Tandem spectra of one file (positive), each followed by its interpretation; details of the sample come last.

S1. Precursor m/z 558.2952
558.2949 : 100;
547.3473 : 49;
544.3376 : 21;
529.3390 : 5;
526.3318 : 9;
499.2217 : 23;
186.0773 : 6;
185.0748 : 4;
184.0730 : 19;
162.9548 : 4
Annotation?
Best ion formula, uncertain: C26H50KNO7P+. This ion alone may not settle the call. Elutes at 73 s.

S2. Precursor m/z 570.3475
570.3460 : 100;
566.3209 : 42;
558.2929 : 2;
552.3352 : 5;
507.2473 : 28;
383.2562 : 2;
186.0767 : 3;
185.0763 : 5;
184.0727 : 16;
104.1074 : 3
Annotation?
Ion formula C30H51NO7P+; adduct and structure open. What was isolated is the M+2 isotope of that ion. Elutes at 74 s.

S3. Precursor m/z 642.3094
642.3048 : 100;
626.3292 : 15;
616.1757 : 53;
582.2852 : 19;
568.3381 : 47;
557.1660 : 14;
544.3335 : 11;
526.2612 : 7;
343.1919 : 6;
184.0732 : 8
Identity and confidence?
Neutral losses: C2H4O2 to 582.2852, H3PO4 to 544.3335. Formula: undetermined. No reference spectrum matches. Elutes at 74 s.

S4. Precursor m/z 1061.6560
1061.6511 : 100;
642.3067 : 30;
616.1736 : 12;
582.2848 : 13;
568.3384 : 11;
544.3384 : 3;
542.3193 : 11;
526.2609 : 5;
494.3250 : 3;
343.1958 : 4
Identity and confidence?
Best ion formula, uncertain: C52H100N2NaO14P2+. This ion alone may not settle the call. Elutes at 75 s.

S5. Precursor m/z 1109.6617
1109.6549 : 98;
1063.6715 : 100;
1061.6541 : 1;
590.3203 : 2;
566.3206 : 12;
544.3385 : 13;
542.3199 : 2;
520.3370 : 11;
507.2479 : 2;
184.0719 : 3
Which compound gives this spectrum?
Ion formula C56H100N2NaO14P2+; adduct and structure open. This ion alone may not settle the call. Elutes at 75 s.

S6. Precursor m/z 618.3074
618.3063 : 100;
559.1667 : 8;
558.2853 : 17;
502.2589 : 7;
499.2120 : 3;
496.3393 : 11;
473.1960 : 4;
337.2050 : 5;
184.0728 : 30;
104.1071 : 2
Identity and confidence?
Neutral losses: C2H4O2 to 558.2853. Fragments with one fitting formula: 104.1071 C5H14NO+. Formula: undetermined. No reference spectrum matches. Elutes at 88 s.

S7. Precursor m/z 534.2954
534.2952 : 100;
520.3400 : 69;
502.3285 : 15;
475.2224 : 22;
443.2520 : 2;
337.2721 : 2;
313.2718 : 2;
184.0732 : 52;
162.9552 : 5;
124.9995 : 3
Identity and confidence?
Best ion formula, uncertain: C24H50KNO7P+. Elutes at 88 s.

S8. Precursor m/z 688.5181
688.5220 : 100 <precursor>;
671.4966 : 2 <C34H71O12+ loss of NH3>;
644.4946 : 12;
503.3073 : 18 <C22H47O12+>;
459.2802 : 3 <C20H43O11+>;
415.2555 : 1 <C18H39O10+>;
221.1385 : 1 <C10H21O5+>;
177.1115 : 3 <C8H17O4+>;
133.0856 : 4 <C6H13O3+>;
89.0607 : 1 <C4H9O2+>
Identity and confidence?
Best ion formula, uncertain: C34H74NO12+. Likely class: Organooxygen compounds. A better scan would help confirm this. Elutes at 89 s.
Ranked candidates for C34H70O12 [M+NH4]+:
- 0.11 CCCCCCCCCCCCOCCOCCOCCOCCOCCOCCOCCOCCOCCOCCOCCO
- 0.04 CCCCCCCCCCC(C)OCCOCCOCCOCCOCCOCCOCCOCCOCCOCCOCCO (in silico)
- 0.85 none of these

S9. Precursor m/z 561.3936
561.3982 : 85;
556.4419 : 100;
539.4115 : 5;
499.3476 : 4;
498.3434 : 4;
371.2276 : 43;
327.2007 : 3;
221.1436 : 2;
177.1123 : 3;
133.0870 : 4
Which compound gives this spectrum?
Best ion formula, uncertain: C28H58NaO9+. Elutes at 96 s.

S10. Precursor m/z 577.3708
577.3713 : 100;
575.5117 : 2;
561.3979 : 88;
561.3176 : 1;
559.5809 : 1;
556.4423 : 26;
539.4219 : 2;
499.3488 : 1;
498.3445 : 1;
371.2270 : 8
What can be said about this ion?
Ion formula C28H58KO9+; adduct and structure open. This ion alone may not settle the call. Much of the strong signal is not assigned to this ion. Elutes at 97 s.

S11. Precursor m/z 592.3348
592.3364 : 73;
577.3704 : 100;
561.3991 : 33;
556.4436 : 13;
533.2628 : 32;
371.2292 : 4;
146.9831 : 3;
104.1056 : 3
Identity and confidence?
Best ion formula, uncertain: C30H52NNaO7P+. Much of the strong signal is not assigned to this ion. Elutes at 97 s.

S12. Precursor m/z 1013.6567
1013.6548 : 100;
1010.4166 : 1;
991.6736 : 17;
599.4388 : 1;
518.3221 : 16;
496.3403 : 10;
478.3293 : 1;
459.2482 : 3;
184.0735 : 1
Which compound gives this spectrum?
Best ion formula, uncertain: C48H100N2NaO14P2+. Elutes at 97 s.

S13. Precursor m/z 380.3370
380.3363 : 21 <precursor>;
363.3098 : 47 <C20H43O5+ loss of NH3>;
338.2064 : 2;
195.1219 : 100 <C8H19O5+>;
177.1108 : 6;
151.0953 : 3;
133.0852 : 21;
89.0605 : 14
What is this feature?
Likely 3,6,9,12-Tetraoxatetracosan-1-ol, CCCCCCCCCCCCOCCOCCOCCOCCO or a close isomer (C20H42O5, [M+NH4]+). Likely class: Organooxygen compounds. Elutes at 108 s.
Ranked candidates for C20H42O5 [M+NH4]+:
- 0.79 3,6,9,12-Tetraoxatetracosan-1-ol, CCCCCCCCCCCCOCCOCCOCCOCCO
- 0.04 2-[2-[2-[2-(3-methylundecoxy)ethoxy]ethoxy]ethoxy]ethanol, CCCCCCCCC(C)CCOCCOCCOCCOCCO
- 0.17 none of these

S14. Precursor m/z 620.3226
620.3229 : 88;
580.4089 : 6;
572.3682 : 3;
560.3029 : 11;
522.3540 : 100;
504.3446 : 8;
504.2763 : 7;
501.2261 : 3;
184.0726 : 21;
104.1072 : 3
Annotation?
Neutral losses: C2H4O2 to 560.3029. Tentative formulas, best first: C31H51KNO9+, score 0.10. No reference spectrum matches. Elutes at 109 s.

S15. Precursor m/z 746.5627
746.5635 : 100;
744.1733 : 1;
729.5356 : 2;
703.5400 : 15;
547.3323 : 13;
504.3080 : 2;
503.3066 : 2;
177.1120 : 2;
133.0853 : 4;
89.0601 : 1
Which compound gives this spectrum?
Neutral losses: NH3 to 729.5356. Fragments with one fitting formula: 89.0601 C4H9O2+. Formula: undetermined. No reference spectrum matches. Elutes at 110 s.

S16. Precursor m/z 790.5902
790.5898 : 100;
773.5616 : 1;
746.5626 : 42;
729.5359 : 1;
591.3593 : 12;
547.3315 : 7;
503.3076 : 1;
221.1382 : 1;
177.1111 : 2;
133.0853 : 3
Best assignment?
Best ion formula, uncertain: C39H84NO14+. The call may need more than this one scan. Elutes at 110 s.

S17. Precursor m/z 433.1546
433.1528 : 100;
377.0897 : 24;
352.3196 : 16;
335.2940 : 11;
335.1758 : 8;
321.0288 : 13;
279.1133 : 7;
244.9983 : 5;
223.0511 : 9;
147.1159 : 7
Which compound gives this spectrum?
Neutral losses: C4H8 to 377.0897, H3PO4 to 335.1758. Formula: undetermined. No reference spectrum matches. Elutes at 126 s.

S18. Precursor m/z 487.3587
487.3595 : 100 <precursor>;
438.3775 : 21;
433.1517 : 3;
427.2177 : 1;
421.3531 : 12 <C23H49O6+ loss of C2H3NaO>;
377.0966 : 1;
239.1487 : 26 <C10H23O6+>;
195.1218 : 1 <C8H19O5+>;
177.1124 : 2;
133.0869 : 2
Which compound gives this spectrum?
Best ion formula, uncertain: C25H52NaO7+. This ion alone may not settle the call. Elutes at 126 s.

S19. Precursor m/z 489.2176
489.2166 : 44 <precursor>;
487.3599 : 100;
438.3755 : 9;
433.1532 : 49 <C19H31O7P2+ loss of C4H8>;
421.3513 : 4;
377.0909 : 78 <C15H23O7P2+>;
321.0287 : 30 <C11H15O7P2+>;
239.1481 : 5;
165.0302 : 5 <C5H10O4P+>;
147.0199 : 9 <C5H8O3P+>
Which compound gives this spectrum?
Best ion formula, uncertain: C23H39O7P2+. This ion alone may not settle the call. Elutes at 127 s.

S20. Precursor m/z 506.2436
506.2432 : 19 <precursor>;
489.2167 : 100 <C23H39O7P2+ loss of NH3>;
433.1544 : 68 <C19H31O7P2+ loss of C4H11N>;
377.0919 : 98 <C15H23O7P2+>;
335.1764 : 4;
321.0291 : 35 <C11H15O7P2+>;
279.1143 : 2;
241.0622 : 2;
165.0307 : 3;
147.0202 : 8 <C5H8O3P+>
Identity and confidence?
C23H42NO7P2+; most likely C23H38O7P2 as [M+NH4]+. No structure assigned. Elutes at 127 s.
Ranked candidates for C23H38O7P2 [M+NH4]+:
- 0.18 CC(C)(C)c1cc(C(C)(C)C)c(OP2OCC3(CO2)COP(=O)(O)OC3)c(C(C)(C)C)c1 (in silico)
- 0.82 none of these

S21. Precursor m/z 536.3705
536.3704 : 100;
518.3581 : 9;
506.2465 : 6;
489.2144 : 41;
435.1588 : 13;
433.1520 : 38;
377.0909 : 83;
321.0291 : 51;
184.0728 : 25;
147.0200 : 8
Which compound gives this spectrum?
Best ion formula, uncertain: C27H55NO7P+. A better scan would help confirm this. Much of the strong signal is not assigned to this ion. Elutes at 127 s.

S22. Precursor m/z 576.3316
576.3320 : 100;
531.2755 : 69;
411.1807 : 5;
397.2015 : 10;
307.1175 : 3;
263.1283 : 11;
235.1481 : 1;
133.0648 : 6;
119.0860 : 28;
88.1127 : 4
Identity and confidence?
Fragments with one fitting formula: 119.0860 C9H11+, 88.1127 C5H14N+. Tentative formulas, best first: C28H51NO9P+, score 0.20. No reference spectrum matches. Elutes at 128 s.

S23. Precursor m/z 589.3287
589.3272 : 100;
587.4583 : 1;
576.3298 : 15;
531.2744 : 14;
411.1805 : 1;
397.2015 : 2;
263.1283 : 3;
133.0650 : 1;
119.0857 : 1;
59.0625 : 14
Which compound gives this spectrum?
Best ion formula, uncertain: C35H45N2O6+. This ion alone may not settle the call. Elutes at 128 s.

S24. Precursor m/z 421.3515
397.2005 : 15;
388.2480 : 6;
375.2683 : 6;
374.3010 : 100;
352.3177 : 29;
335.2929 : 30 <C22H39O2+ loss of CH10O4>;
263.1300 : 6;
239.1480 : 26 <C10H23O6+>;
133.0854 : 6;
119.0834 : 6
What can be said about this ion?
C23H49O6+; most likely C23H48O6 as [M+H]+. No structure assigned. A better scan would help confirm this. Elutes at 129 s.
Ranked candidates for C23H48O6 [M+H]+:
- 0.31 2-[2-[2-[2-(2-tridecoxyethoxy)ethoxy]ethoxy]ethoxy]ethanol, CCCCCCCCCCCCCOCCOCCOCCOCCOCCO
- 0.04 CC(C)CCCCCCCCCCOCCOCCOCCOCCOCCO
- 0.65 none of these

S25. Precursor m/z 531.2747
531.2756 : 100 <precursor>;
472.2940 : 1;
466.4131 : 4;
411.1799 : 5 <C24H27O6+>;
397.2020 : 7 <C24H29O5+>;
307.1170 : 4 <C16H19O6+>;
263.1281 : 4 <C15H19O4+>;
235.1491 : 3 <C18H19+>;
133.0649 : 11 <C9H9O+>;
119.0860 : 60 <C9H11+>
Best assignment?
Best ion formula, uncertain: C33H39O6+. This ion alone may not settle the call. Elutes at 129 s.

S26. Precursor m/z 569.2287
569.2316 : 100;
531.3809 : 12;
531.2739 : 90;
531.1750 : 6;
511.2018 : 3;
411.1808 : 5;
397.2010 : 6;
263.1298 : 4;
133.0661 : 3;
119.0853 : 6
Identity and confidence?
Best ion formula, uncertain: C33H38KO6+. This ion alone may not settle the call. Much of the strong signal is not assigned to this ion. Elutes at 130 s.

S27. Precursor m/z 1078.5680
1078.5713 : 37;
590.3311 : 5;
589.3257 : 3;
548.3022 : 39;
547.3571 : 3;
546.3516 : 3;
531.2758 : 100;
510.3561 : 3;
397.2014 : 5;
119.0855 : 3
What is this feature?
Best ion formula, uncertain: C66H80NO12+. This ion alone may not settle the call. Much of the strong signal is not assigned to this ion. Elutes at 131 s.

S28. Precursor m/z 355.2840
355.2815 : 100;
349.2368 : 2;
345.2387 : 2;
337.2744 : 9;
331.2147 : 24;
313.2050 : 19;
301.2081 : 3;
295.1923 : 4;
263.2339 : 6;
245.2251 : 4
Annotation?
Ion formula C19H40NaO4+; adduct and structure open. This ion alone may not settle the call. Elutes at 134 s.

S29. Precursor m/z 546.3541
546.3531 : 100 <precursor>;
544.6064 : 1;
524.3710 : 2;
487.2808 : 40 <C23H45NaO7P+ loss of C3H9N>;
363.2859 : 1;
341.3051 : 13 <C21H41O3+>;
285.2785 : 1;
184.0734 : 7;
146.9807 : 9 <C2H5NaO4P+>;
86.0967 : 1
Annotation?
Likely the lipid LPC 18:0 (C26H54NO7P, [M+Na]+). Elutes at 135 s.

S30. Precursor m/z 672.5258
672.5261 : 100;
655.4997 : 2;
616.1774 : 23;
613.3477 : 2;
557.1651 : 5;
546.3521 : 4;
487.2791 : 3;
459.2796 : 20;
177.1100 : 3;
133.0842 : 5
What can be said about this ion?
C34H74NO11+; most likely C34H70O11 as [M+NH4]+. No structure assigned. Elutes at 135 s.

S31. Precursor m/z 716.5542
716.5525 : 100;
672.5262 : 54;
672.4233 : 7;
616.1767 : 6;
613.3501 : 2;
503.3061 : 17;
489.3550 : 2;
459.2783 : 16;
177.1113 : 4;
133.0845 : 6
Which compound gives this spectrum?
Best ion formula, uncertain: C36H78NO12+. Elutes at 135 s.

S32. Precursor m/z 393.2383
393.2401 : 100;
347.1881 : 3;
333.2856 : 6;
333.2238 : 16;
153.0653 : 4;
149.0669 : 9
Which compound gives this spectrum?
Best ion formula, uncertain: C21H38KO4+. This ion alone may not settle the call. Elutes at 136 s.

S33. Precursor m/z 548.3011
548.2977 : 10 <precursor>;
531.2750 : 100 <C33H39O6+ loss of NH3>;
530.3750 : 6;
489.2861 : 5;
411.1812 : 5 <C24H27O6+>;
397.2003 : 9 <C24H29O5+>;
307.1183 : 4;
263.1275 : 9 <C15H19O4+>;
133.0647 : 7 <C9H9O+>;
119.0857 : 36 <C9H11+>
Which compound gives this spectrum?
C33H42NO6+; most likely C33H38O6 as [M+NH4]+. No structure assigned. Elutes at 137 s.

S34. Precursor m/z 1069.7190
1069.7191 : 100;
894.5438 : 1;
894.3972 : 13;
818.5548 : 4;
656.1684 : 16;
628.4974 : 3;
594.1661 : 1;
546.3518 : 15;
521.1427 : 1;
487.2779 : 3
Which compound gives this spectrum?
Ion formula C52H108N2NaO14P2+; adduct and structure open. This ion alone may not settle the call. Elutes at 138 s.

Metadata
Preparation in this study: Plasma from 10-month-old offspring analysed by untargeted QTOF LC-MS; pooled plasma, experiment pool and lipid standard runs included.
Run type: pooled QC
Data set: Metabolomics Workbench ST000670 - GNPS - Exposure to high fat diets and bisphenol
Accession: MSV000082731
